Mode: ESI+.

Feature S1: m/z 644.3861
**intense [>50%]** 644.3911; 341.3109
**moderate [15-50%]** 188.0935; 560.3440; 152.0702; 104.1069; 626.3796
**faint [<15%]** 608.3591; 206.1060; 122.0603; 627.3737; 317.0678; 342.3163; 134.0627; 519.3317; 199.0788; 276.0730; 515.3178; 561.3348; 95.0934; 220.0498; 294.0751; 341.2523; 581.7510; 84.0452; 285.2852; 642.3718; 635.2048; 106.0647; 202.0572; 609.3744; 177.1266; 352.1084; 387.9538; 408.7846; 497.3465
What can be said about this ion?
Fragments with one fitting formula: 106.0647 C7H8N+, 104.1069 C5H14NO+, 84.0452 C4H6NO+. It comes off at 370 s.

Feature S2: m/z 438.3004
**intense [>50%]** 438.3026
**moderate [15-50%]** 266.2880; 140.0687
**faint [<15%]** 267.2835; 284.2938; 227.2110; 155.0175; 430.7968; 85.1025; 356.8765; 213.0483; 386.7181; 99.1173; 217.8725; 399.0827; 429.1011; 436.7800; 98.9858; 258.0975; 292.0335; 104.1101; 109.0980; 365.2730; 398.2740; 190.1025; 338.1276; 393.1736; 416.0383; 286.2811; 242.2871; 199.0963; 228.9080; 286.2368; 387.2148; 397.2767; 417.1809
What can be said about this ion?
Fragments with one fitting formula: 99.1173 C7H15+. It comes off at 371 s.

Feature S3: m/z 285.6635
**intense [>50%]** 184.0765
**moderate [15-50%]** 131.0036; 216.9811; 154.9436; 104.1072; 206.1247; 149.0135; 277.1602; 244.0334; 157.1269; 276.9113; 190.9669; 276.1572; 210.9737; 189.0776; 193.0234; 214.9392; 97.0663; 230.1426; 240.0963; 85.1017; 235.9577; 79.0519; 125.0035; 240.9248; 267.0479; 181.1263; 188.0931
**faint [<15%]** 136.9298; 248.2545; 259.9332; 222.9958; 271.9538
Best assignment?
Fragments with one fitting formula: 85.1017 C6H13+. It comes off at 373 s.

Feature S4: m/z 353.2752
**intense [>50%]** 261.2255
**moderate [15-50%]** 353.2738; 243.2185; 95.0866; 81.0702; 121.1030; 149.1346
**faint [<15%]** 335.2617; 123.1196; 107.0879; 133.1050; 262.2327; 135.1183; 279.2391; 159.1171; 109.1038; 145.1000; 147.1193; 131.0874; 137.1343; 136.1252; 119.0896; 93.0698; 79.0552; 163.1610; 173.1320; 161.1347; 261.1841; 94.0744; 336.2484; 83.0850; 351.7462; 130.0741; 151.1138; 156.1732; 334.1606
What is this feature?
Mass differences fit H2O to 335.2617. Fragments with one fitting formula: 95.0866 C7H11+, 93.0698 C7H9+, 81.0702 C6H9+, 79.0552 C6H7+. It comes off at 378 s.

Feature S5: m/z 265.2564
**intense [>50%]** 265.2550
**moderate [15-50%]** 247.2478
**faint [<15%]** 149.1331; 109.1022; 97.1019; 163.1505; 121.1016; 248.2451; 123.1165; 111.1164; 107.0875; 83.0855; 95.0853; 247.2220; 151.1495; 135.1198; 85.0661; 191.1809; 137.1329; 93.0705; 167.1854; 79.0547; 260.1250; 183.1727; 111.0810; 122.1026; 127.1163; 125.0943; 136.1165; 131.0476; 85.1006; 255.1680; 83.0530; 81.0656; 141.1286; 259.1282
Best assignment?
No confident match or formula. It comes off at 380 s.

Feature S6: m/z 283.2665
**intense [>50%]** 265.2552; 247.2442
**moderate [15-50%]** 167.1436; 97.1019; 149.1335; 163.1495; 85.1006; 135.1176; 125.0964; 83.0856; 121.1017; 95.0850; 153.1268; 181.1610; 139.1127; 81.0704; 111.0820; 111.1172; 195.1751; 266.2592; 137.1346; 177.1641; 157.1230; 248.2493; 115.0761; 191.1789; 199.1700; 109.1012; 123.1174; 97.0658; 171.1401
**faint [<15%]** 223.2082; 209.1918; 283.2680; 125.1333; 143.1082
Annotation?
Mass differences fit H2O to 265.2552, 2 H2O to 247.2442. Fragments with one fitting formula: 83.0856 C6H11+, 81.0704 C6H9+. It comes off at 381 s.

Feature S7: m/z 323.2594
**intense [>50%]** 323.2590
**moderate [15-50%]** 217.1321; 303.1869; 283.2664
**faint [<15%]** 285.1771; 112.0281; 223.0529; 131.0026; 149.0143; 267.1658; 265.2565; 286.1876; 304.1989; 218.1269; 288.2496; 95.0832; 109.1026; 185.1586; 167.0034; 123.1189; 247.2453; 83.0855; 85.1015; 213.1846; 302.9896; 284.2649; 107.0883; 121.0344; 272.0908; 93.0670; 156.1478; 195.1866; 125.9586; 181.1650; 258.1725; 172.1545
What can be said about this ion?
Tentative composition C20H35O3+. This scan alone may not settle the call. It comes off at 381 s.

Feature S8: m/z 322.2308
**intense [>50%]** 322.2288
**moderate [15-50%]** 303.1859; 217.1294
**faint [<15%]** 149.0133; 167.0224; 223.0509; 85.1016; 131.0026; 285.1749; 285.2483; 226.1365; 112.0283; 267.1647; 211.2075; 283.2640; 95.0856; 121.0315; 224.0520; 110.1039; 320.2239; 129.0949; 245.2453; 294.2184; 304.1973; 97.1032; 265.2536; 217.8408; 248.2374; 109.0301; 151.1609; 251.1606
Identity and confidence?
Fragments with one fitting formula: 95.0856 C7H11+, 85.1016 C6H13+. It comes off at 382 s.

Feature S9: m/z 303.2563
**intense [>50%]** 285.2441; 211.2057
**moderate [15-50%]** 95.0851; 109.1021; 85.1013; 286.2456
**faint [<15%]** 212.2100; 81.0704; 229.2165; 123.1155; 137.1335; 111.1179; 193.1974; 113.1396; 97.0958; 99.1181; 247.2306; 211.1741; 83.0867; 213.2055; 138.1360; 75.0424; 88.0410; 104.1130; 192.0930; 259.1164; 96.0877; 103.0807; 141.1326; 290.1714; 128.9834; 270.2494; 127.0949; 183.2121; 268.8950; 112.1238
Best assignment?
Mass differences fit H2O to 285.2441. Fragments with one fitting formula: 95.0851 C7H11+, 85.1013 C6H13+, 81.0704 C6H9+. It comes off at 382 s.

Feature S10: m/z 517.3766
**intense [>50%]** 184.0737 [C5H15NO4P+]; 517.3776 [precursor]; 104.1077 [C5H14NO+]
**moderate [15-50%]** 459.2495
**faint [<15%]** 498.3473; 125.0017; 86.0957 [C5H12N+]; 339.2312; 313.2830 [C18H37N2O2+]; 211.2106; 515.2533; 94.0414; 106.1110; 176.9976; 421.0699; 472.8244; 99.0818; 163.0151 [C5H8O4P+]; 301.6713; 369.1937; 408.3038; 515.8206; 340.6710; 487.9661; 234.2229; 469.2127; 147.9862; 254.0164; 319.0244; 342.3135; 482.5269; 130.0499; 140.0657; 256.2636; 460.2884; 121.1004
Identity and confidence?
A weak lead: SM 22:1;O2, C27H55N2O6P, [M+H-H2O]+. It comes off at 383 s.

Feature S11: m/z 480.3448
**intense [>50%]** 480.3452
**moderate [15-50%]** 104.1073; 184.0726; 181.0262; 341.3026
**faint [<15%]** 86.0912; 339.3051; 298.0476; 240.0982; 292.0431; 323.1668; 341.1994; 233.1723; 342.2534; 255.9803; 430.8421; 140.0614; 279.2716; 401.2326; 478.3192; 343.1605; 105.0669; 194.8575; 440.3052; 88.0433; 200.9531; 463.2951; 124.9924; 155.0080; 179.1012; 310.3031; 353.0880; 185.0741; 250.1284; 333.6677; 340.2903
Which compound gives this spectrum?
A weak lead: LPC O-16:1, C24H50NO6P, [M+H]+. It comes off at 385 s.

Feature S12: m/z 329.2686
**intense [>50%]** 237.2217 [C16H29O+ (loss of C3H8O3)]; 311.2599
**moderate [15-50%]** 219.2085 [C16H27+]; 121.1000 [C9H13+]
**faint [<15%]** 81.0681; 329.2696; 135.1160 [C10H15+]; 149.1315 [C11H17+]; 123.1172 [C9H15+]; 219.1763; 83.0861 [C6H11+]; 327.2675; 163.1482 [C12H19+]; 153.1686; 182.9975; 97.0983; 95.0805; 109.0986; 85.1076; 97.0654 [C6H9O+]; 310.0127; 312.2479; 101.0964 [C6H13O+]; 137.1319 [C10H17+]; 291.9678; 110.1072; 305.1929; 134.0614; 220.2108; 226.2351; 237.1180; 255.2337; 309.2913; 239.2213; 111.1179; 163.1278
What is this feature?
Probably MG 16:1, C19H36O4, as [M+H]+. It comes off at 388 s.

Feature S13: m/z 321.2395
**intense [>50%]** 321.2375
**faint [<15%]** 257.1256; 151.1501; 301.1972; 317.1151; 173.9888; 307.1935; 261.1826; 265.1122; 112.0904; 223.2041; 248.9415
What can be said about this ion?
Tentative composition C18H34NaO3+. This scan alone may not settle the call. It comes off at 390 s.

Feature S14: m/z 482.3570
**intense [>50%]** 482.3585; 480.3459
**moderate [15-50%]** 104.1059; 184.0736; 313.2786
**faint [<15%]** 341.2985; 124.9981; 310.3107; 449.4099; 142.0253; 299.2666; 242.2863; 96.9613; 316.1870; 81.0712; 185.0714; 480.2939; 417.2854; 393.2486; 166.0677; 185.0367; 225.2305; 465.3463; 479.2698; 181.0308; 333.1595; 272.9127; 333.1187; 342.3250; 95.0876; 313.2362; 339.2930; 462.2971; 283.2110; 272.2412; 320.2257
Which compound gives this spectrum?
Ion formula C24H53NO6P+; adduct and structure open. This scan alone may not settle the call. It comes off at 391 s.

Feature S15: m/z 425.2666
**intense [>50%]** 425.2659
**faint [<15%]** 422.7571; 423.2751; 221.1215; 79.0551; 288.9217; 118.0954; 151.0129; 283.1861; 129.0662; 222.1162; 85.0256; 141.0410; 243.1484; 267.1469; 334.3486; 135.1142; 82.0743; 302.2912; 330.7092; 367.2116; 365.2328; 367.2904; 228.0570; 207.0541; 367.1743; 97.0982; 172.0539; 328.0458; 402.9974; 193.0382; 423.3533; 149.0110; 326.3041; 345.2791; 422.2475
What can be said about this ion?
Tentative composition C27H37O4+. This scan alone may not settle the call. It comes off at 394 s.

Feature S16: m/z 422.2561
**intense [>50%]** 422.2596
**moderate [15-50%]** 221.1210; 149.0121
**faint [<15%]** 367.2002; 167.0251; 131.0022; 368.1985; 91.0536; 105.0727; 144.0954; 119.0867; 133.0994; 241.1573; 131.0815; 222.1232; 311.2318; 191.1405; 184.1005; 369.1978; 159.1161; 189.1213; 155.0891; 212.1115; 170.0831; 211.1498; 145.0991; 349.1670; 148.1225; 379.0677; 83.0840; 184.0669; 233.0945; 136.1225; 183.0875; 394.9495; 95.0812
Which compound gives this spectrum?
Fragments with one fitting formula: 159.1161 C12H15+, 91.0536 C7H7+. It comes off at 394 s.

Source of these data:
Organism or sample type: Homo sapiens
MS platform: impact
Material: feces
Extract: ethanol-water (9:1)
Method: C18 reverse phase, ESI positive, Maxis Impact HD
Time: day 12
Clinical group: healthy
Title: Malawi Legume Study
Accession: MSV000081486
